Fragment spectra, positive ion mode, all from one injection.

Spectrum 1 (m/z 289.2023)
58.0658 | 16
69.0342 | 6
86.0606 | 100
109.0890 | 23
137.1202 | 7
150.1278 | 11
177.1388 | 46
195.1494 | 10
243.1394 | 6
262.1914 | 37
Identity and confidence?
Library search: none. Candidate ion formulas, none certain: C16H25N4O+ (score 0.49, explains 84%). Precursor loses HCN to 262.1914. Low-mass fragments fit 150.1278 C10H16N+, 86.0606 C4H8NO+, 69.0342 C4H5O+, 58.0658 C3H8N+. RT = 6.4 min

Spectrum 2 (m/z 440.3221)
57.0343 | 8 "C3H5O+"
57.0705 | 8 "C4H9+"
59.0499 | 100 "C3H7O+"
74.0971 | 79
97.0652 | 4
99.0810 | 2
115.0758 | 15 "C6H11O2+"
117.0913 | 25 "C6H13O2+"
175.1325 | 5 "C9H19O3+"
307.1063 | 2
Identity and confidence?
Ion formula probably C21H46NO8+. Estimated probability 0.61. RT = 6.4 min

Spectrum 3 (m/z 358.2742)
57.0705 | 4 "C4H9+"
74.0970 | 19 "C4H12N+"
81.0703 | 4 "C6H9+"
109.1014 | 7 "C8H13+"
202.1438 | 6
303.3259 | 3
315.0815 | 8
316.0903 | 8
340.1580 | 4
358.2738 | 100 "C23H36NO2+ (precursor)"
Which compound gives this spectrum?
Composition C23H36NO2+; not identified further. A better scan would help confirm this. Estimated probability 0.95. RT = 6.4 min

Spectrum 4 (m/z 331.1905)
107.0859 | 24 "C8H11+"
157.1014 | 25 "C12H13+"
171.1169 | 15 "C13H15+"
197.1326 | 15 "C15H17+"
199.1479 | 21 "C15H19+"
267.1742 | 16
285.1481 | 17
285.1852 | 33 "C19H25O2+ (CH2O2 lost)"
313.1795 | 100
331.1899 | 26 "C20H27O4+ (precursor)"
What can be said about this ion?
Composition C20H27O4+; not identified further. Estimated probability 1.00. RT = 6.5 min

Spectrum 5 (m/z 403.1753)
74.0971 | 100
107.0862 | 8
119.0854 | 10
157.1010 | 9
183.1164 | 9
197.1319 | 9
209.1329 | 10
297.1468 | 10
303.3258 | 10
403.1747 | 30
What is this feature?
Ion formula probably C22H27O7+. Some main peaks are unassigned, so the spectrum may be mixed. RT = 6.5 min

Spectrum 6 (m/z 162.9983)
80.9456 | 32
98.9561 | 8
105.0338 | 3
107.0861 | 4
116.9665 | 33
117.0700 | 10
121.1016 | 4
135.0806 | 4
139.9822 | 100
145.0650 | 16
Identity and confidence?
Likely inorganic or metal-containing ion. Estimated probability 0.80. RT = 6.5 min

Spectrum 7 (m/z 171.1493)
55.0550 | 9 "C4H7+"
72.0450 | 82 "C3H6NO+ (C6H13N lost)"
83.0861 | 21 "C6H11+ (C3H8N2O lost)"
89.0715 | 100 "C3H9N2O+ (C6H10 lost)"
107.9510 | 9
130.9667 | 11
143.0858 | 11
148.9772 | 31
156.0934 | 17
171.1492 | 90 "C9H19N2O+ (precursor)"
Which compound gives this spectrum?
Tentatively 3-Cyclohexyl-1,1-dimethylurea, CN(C)C(=O)NC1CCCCC1 (C9H18N2O, [M+H]+). Estimated probability 0.55. RT = 6.5 min.
Chance of each structure for C9H18N2O [M+H]+: 3-Cyclohexyl-1,1-dimethylurea, CN(C)C(=O)NC1CCCCC1 (0.55) | not listed (0.45)

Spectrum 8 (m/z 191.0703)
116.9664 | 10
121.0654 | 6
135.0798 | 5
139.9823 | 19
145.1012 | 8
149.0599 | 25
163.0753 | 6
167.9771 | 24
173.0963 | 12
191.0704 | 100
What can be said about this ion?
Ion formula probably C11H11O3+. The call may need more than this one scan. RT = 6.6 min

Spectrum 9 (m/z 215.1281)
55.0549 | 31 "C4H7+"
69.0706 | 85 "C5H9+"
83.0498 | 34 "C5H7O+"
101.0602 | 92 "C5H9O2+"
111.0445 | 100 "C6H7O2+"
129.0550 | 54 "C6H9O3+ (C5H10O lost)"
147.0651 | 18 "C6H11O4+ (C5H8 lost)"
169.1014 | 21
173.0965 | 15
215.1274 | 36 "C11H19O4+ (precursor)"
What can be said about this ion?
Ion C11H19O4+, likely [M+H]+ of C11H18O4; structure open. Estimated probability 0.80. RT = 6.6 min.
Chance of each structure for C11H18O4 [M+H]+: 1,7-dioxacyclotridecane-8,13-dione, O=C1CCCCC(=O)OCCCCCO1 (0.07) | 3,3-dimethyl-1,5-dioxacycloundecane-6,11-dione, CC1(C)COC(=O)CCCCC(=O)OC1 (0.04) | not listed (0.89)

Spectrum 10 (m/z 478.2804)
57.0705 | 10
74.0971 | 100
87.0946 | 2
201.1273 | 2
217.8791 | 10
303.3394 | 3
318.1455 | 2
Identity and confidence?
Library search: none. Candidate ion formulas, none certain: C26H40NO7+ (score 0.42, explains 59%). Low-mass fragments fit 74.0971 C4H12N+, 57.0705 C4H9+. RT = 6.7 min

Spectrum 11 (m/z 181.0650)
80.9457 | 4
93.0702 | 6
107.0862 | 6
111.0445 | 3
121.1016 | 9
135.1171 | 4
152.0616 | 11 "C12H8+•"
153.0700 | 74 "C12H9+ (CO lost)"
157.9482 | 14
181.0650 | 100 "C13H9O+ (precursor)"
What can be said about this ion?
Ion formula probably C13H9O+. A better scan would help confirm this. Estimated probability 0.85. RT = 6.7 min.
Chance of each structure: Fluorenone, O=C1c2ccccc2-c2ccccc21 as [M+H]+ (0.16) | 4-phenylbenzoic-acid, O=C(O)c1ccc(-c2ccccc2)cc1 as [M+H-H2O]+ (0.03) | not listed (0.81)

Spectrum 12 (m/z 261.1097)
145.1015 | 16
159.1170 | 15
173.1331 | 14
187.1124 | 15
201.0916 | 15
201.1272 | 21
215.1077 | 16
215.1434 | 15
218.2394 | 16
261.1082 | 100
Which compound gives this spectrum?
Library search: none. No confident formula. Low-mass fragments fit 159.1170 C12H15+, 145.1015 C11H13+. RT = 6.7 min

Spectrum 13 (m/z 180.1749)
55.0549 | 6 "C4H7+"
79.0547 | 7 "C6H7+"
81.0705 | 11 "C6H9+ (C6H13N lost)"
93.0703 | 8 "C7H9+ (C5H13N lost)"
95.0857 | 10 "C7H11+ (C5H11N lost)"
96.0811 | 7 "C6H10N+ (C6H12 lost)"
97.1016 | 7 "C7H13+ (C5H9N lost)"
107.0858 | 11 "C8H11+ (C4H11N lost)"
157.9480 | 19
180.1746 | 100 "C12H22N+ (precursor)"
Annotation?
Composition C12H22N+; not identified further. Estimated probability 1.00. RT = 6.8 min

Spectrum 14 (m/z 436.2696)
55.0551 | 4
57.0706 | 9 "C4H9+"
74.0971 | 100 "C4H12N+"
101.0603 | 4
111.0449 | 7 "C6H7O2+"
129.0547 | 12 "C6H9O3+"
147.0657 | 4 "C6H11O4+"
201.1127 | 11 "C10H17O4+"
217.8224 | 5
217.8483 | 4
Annotation?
Ion formula probably C24H38NO6+. Estimated probability 0.61. RT = 6.8 min

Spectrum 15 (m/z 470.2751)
57.0707 | 11 "C4H9+"
63.0480 | 2
74.0971 | 100 "C4H12N+"
154.8474 | 2
303.3329 | 3
Which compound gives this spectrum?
Ion formula probably C24H40NO8+. Another ion of the same compound would help confirm this. Estimated probability 0.79. RT = 6.8 min

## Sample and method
Source given for the study: environmental samples
Mass spectrometer: Q Exactive HF
Preparation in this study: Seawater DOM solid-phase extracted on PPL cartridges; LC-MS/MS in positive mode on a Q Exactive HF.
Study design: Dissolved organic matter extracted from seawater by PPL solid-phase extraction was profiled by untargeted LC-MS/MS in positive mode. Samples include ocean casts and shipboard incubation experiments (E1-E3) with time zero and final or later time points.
Method: LC-MS/MS positive mode, Q Exactive HF
Setting: ocean cast 12
Material: seawater dissolved organic matter
Extract: PPL solid-phase extraction
Study: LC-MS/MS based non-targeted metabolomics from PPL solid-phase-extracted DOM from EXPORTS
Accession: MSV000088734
